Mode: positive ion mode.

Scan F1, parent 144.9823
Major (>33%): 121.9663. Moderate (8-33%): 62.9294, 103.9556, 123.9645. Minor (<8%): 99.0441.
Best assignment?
Likely inorganic or metal-containing ion. Retention time: 4.9 min.

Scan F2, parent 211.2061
Major (>33%): 57.0704 [C4H9+], 71.0858 [C5H11+], 95.0855 [C7H11+]. Moderate (8-33%): 55.0547 [C4H7+], 67.0546 [C5H7+], 69.0702 [C5H9+], 72.0810, 81.0700 [C6H9+], 83.0856 [C6H11+], 85.1012 [C6H13+], 109.1013 [C8H13+]. Minor (<8%): 58.0737, 59.0608, 84.0809, 88.0767, 97.0761, 97.1011 [C7H13+], 111.0918, 123.1186, 124.0886.
What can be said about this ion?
Tentatively Myristic acid, CCCCCCCCCCCCCC(=O)O or a related isomer (C14H28O2, [M+H-H2O]+). Retention time: 4.9 min.
Chance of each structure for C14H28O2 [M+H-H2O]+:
Myristic acid, CCCCCCCCCCCCCC(=O)O 0.53
1-hydroxytetradecan-4-one, CCCCCCCCCCC(=O)CCCO 0.06
none of these 0.41

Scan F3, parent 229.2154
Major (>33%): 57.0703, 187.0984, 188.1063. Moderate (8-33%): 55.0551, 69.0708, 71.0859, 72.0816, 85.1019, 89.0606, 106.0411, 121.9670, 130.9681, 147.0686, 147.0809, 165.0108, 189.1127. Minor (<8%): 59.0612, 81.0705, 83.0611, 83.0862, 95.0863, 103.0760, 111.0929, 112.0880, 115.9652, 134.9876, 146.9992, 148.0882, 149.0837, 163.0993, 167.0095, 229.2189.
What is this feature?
Tentative composition C14H29O2+. Some main peaks are unassigned, so the spectrum may be mixed. Retention time: 4.9 min.

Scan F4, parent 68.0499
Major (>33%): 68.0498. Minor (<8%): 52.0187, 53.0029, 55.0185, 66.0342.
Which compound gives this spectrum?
C4H6N+; most likely C4H5N as [M+H]+. No structure assigned. Retention time: 4.9 min.

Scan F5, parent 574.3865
Major (>33%): 104.1071 [C5H14NO+]. Moderate (8-33%): 86.0965 [C5H12N+], 146.9819 [C2H5NaO4P+], 515.3119 [C25H49NaO7P+], 516.3154. Minor (<8%): 105.1105, 369.3363 [C23H45O3+], 574.3843 [C28H58NNaO7P+ precursor].
Identity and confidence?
Likely the lipid PC O-20:0 (C28H58NO7P, [M+Na]+). This ion alone may not settle the call. Retention time: 4.9 min.

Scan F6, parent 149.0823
Major (>33%): 67.0294 [C3H3N2+]. Moderate (8-33%): 108.0684, 111.0792. Minor (<8%): 68.0327, 107.0604 [C6H7N2+], 109.0764 [C6H9N2+], 122.0714 [C6H8N3+], 149.0823 [C7H9N4+ precursor].
Annotation?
C7H9N4+; most likely C7H8N4 as [M+H]+. No structure assigned. Retention time: 4.9 min.
Chance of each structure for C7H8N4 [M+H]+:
(2,6-dimethylpyrimidin-4-yl)cyanamide, Cc1cc(NC#N)nc(C)n1 0.40
(4,6-Dimethylpyrimidin-2-yl)cyanamide, Cc1cc(C)nc(NC#N)n1 0.14
5,7-dimethyl-[1,2,4]triazolo[1,5-a]pyrimidine, Cc1cc(C)n2ncnc2n1 0.10
none of these 0.36

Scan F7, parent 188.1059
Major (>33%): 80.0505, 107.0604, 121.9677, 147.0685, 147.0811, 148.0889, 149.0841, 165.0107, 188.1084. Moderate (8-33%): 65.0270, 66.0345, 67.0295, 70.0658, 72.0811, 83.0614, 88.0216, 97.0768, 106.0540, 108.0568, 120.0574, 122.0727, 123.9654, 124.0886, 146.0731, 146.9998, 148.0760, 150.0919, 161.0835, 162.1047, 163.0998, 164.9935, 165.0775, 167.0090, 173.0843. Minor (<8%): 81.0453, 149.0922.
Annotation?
Small ions: 150.0919 C9H12NO+, 83.0614 C4H7N2+, 80.0505 C5H6N+, 72.0811 C4H10N+, 70.0658 C4H8N+, 66.0345 C4H4N+. Retention time: 4.9 min.

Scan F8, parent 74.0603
Major (>33%): 56.0500 [C3H6N+], 74.0603 [C3H8NO+ precursor]. Minor (<8%): 57.0340 [C3H5O+], 57.0452, 57.0533, 58.0292 [C2H4NO+].
What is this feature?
C3H8NO+; most likely C3H7NO as [M+H]+. No structure assigned. Retention time: 4.9 min.
Chance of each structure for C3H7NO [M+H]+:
Aminoacetone, CC(=O)CN 0.24
Acetone oxime, CC(C)=NO 0.06
N-Methylacetamide, CNC(C)=O 0.03
3-Aminopropanal, NCCC=O 0.03
none of these 0.64

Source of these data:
Source: Mus musculus
Mass spectrometer: Q-Exactive
Preparation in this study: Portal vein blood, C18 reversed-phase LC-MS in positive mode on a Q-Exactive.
Latitude and longitude as deposited: 32.84 N, 117.26 W
Treatment: intermittent hypoxia (IHH)
Method: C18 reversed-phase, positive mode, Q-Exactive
Material: portal vein blood
Time: 6 weeks
Medium: high-fat diet
Genotype: LDLR knockout
Study: Mouse Blood Metabolites
Tags: Mouse, Blood
MassIVE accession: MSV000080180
